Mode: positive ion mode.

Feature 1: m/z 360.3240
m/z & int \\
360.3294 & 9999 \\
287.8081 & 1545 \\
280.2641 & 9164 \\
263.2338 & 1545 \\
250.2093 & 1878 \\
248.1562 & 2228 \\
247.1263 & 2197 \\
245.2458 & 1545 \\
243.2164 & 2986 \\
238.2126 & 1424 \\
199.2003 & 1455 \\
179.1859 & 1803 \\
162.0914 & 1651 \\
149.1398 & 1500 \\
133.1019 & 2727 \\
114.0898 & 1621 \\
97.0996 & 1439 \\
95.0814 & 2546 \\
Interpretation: Low-mass fragments fit 149.1398 C5H17N4O+, 133.1019 C10H13+, 97.0996 C7H13+. No formula scored well. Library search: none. Elutes at 8.3 min.

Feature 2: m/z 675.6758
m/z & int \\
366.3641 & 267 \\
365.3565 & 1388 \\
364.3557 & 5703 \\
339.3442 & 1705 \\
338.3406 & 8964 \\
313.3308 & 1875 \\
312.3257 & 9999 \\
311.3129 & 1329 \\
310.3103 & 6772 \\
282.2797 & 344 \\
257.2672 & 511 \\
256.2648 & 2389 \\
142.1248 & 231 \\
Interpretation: The ion is C44H87N2O2+. This scan alone may not settle the call. Elutes at 8.4 min.
Peak formulas, by exact mass: m/z 364.3557 C24H46NO+ | m/z 338.3406 C22H44NO+ | m/z 312.3257 C20H42NO+ | m/z 310.3103 C20H40NO+ | m/z 256.2648 C16H34NO+

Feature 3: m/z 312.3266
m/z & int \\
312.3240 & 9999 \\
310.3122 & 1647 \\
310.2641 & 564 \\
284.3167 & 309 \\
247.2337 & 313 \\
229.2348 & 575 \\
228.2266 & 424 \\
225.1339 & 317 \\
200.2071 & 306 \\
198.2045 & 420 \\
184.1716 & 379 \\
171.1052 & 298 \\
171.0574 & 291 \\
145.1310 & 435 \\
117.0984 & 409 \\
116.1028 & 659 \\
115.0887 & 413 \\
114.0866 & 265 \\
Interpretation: Best ion formula, uncertain: C20H42NO+. This scan alone may not settle the call. Elutes at 8.4 min.

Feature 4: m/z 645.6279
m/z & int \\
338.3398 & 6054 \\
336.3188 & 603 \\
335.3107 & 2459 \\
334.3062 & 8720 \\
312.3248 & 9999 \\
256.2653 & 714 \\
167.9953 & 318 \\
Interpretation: Best ion formula, uncertain: C40H82N2NaO2+. Class: Fatty Acyls. Elutes at 8.5 min.
Peak formulas, by exact mass: m/z 338.3398 C22H44NO+ | m/z 334.3062 C20H41NNaO+ | m/z 312.3248 C20H42NO+

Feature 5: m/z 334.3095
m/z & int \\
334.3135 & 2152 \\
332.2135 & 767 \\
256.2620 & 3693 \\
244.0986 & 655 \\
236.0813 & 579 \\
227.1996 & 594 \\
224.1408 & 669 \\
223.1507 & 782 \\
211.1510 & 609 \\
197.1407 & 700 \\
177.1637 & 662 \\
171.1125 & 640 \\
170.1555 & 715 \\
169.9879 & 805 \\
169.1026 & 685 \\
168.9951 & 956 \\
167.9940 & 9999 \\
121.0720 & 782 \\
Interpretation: Precursor loses C6H6 to 256.2620. No formula scored well. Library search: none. Elutes at 8.5 min.

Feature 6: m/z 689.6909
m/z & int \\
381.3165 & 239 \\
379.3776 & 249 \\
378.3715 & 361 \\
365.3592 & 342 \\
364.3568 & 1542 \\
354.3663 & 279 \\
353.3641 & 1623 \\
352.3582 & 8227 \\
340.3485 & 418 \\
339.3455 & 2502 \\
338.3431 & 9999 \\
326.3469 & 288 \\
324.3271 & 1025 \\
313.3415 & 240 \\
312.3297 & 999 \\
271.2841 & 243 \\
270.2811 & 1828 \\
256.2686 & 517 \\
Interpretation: Ranked ion formulas (unconfirmed): C45H89N2O2+ 0.69. Top candidate: [M+H]+ of C45H88N2O2. Assuming C45H89N2O2+: assigned ions: 364.3568 C24H46NO+, 352.3582 C23H46NO+, 338.3431 C22H44NO+, 324.3271 C21H42NO+. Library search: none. Elutes at 8.6 min.

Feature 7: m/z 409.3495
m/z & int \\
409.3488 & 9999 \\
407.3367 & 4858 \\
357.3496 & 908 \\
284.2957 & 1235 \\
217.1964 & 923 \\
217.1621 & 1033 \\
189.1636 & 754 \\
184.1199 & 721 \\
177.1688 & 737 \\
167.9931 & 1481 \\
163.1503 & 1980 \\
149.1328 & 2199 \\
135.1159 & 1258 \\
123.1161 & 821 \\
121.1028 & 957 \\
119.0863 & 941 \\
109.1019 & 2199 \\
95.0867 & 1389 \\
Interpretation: Low-mass fragments fit 149.1328 C11H17+, 119.0863 C9H11+, 109.1019 C8H13+, 95.0867 C7H11+. No formula scored well. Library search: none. Elutes at 8.7 min.

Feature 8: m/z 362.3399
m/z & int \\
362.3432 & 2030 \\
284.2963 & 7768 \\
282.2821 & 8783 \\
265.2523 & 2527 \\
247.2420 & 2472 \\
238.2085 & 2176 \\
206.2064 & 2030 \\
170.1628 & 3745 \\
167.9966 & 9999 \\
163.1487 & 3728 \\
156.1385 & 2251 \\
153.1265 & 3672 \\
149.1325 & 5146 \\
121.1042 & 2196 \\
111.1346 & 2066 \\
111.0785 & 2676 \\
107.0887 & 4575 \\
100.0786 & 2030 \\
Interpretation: The ion is C24H44NO+. This scan alone may not settle the call. Some main peaks are unassigned, so the spectrum may be mixed. Elutes at 9.2 min.

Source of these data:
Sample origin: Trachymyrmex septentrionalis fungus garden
MS platform: maXis
Preparation in this study: Fungus garden extracted with DCM:MeOH 2:1; UPLC on Kinetex 1.7 um C18 column (50x2.1 mm) with maXis Q-TOF (Bruker) ESI MS/MS.
Method: C18 UHPLC, maXis Q-TOF ESI
Extract: DCM:MeOH 2:1
Material: fungus garden
Data set: 20180213 NSF FGA metadata MassIVE
